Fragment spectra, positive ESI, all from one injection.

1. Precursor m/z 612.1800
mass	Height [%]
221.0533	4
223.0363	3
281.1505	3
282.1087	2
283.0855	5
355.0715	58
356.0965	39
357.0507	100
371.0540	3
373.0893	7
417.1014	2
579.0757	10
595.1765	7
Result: Likely siloxane background ion. A better scan would help confirm this. Estimated probability 0.93. Observed at 20.3 min.

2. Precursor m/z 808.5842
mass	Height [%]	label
146.9824	100	C2H5NaO4P+
184.0741	11
263.2382	2
465.2395	7	C23H39NaO6P+
469.2708	2
603.5376	50
604.5405	5
625.5194	92
626.5228	10
749.5125	22	C41H75NaO8P+ (C3H9N lost)
750.5181	2
808.5863	7	precursor
Result: The ion is C44H84NNaO8P+. Estimated probability 0.95. Observed at 20.7 min.

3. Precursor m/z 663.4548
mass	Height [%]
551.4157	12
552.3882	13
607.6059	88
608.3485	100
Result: The ion is C42H64O4P+. A better scan would help confirm this. Much of the strong signal is not assigned to this ion. Observed at 20.9 min.

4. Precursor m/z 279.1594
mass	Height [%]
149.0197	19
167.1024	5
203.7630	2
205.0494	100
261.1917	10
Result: The ion is C16H23O4+. A better scan would help confirm this. Much of the strong signal is not assigned to this ion. Observed at 19.9 min.

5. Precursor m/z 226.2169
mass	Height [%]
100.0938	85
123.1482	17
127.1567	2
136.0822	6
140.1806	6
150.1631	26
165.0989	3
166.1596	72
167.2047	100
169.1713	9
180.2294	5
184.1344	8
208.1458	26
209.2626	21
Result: Low-mass fragments fit 169.1713 C10H21N2+, 166.1596 C11H20N+. Observed at 20.8 min.

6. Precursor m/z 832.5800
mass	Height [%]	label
146.9824	26	C2H5NaO4P+
341.3063	4
489.2401	3
627.5377	13
628.5411	2
649.5186	100
650.5234	19
773.5125	46	C43H75NaO8P+ (C3H9N lost)
774.5159	9
832.5867	22	precursor
Result: The ion is C46H84NNaO8P+. Likely class: Glycerophospholipids. Estimated probability 0.91. Observed at 20.4 min.

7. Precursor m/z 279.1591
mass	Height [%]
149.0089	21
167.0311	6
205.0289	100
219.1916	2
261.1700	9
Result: The ion is C16H23O4+. A better scan would help confirm this. Much of the strong signal is not assigned to this ion. Observed at 20.5 min.

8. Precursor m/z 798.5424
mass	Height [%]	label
162.9563	100	C2H5KO4P+
184.0740	52
518.2944	3
577.5212	20
739.4688	44	C39H73KO8P+ (C3H9N lost)
798.5341	14	precursor
Result: Likely formula C42H82NO8P ([M+K]+, ion C42H82KNO8P+). Likely class: Glycerophospholipids. Estimated probability 0.87. Observed at 20.2 min.

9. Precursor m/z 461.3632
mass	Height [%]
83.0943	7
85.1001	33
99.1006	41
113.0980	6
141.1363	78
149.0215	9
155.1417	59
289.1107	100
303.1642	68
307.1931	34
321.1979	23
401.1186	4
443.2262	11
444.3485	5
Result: The ion is C29H49O4+. A better scan would help confirm this. Much of the strong signal is not assigned to this ion. Observed at 20.8 min.

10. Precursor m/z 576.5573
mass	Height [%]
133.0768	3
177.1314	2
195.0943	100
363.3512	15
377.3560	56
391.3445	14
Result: Tentative composition C34H74NO5+. A better scan would help confirm this. Much of the strong signal is not assigned to this ion. Observed at 21.1 min.

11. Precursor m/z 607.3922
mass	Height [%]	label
383.1425	3
439.2050	23	C26H32O4P+
495.2677	100	C30H40O4P+
551.3302	26	C34H48O4P+ (C4H8 lost)
607.3934	2	precursor
Result: Likely formula C38H55O4P ([M+H]+, ion C38H56O4P+). Estimated probability 0.88. Observed at 20.9 min.
Ranked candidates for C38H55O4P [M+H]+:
- CC(C)(C)c1ccc(OP(=O)(Oc2ccc(C(C)(C)C)cc2C(C)(C)C)Oc2ccc(C(C)(C)C)cc2C(C)(C)C)cc1 (in silico): 0.16
- (2-tert-butylphenyl) bis(2,4-ditert-butylphenyl) phosphate, CC(C)(C)c1ccc(OP(=O)(Oc2ccccc2C(C)(C)C)Oc2ccc(C(C)(C)C)cc2C(C)(C)C)c(C(C)(C)C)c1: 0.04
- none of these: 0.80

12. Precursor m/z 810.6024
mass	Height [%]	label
184.0327	100
239.0242	3
478.3288	6	C24H49NO6P+
554.3244	9	C29H49NO7P+
751.6080	4
756.7305	2
759.9247	5
761.1967	53
772.6480	7
774.6462	3
782.7094	2
783.6893	4
792.9379	4
793.7264	12
Result: Tentatively the lipid PC 38:4 (C46H84NO8P, [M+H]+). Estimated probability 0.58. Observed at 20.1 min.

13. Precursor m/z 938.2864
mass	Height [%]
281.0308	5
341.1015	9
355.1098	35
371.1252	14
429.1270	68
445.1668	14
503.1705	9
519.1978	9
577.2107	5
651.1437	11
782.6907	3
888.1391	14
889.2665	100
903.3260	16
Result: Likely siloxane background ion. A better scan would help confirm this. Estimated probability 0.93. Observed at 20.2 min.

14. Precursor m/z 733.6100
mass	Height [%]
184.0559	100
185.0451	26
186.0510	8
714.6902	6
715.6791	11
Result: Tentative composition C41H84N2O6P+. What was isolated is the M+2 isotope of that ion. Observed at 20.1 min.

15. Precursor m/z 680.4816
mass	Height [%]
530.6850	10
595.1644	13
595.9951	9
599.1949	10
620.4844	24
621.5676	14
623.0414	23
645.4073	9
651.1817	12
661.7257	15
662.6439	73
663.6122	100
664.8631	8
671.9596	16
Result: Tentative composition C42H67NO4P+. This ion alone may not settle the call. Observed at 20.9 min.

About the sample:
Acquired on: LTQ Velos ETD
Sample: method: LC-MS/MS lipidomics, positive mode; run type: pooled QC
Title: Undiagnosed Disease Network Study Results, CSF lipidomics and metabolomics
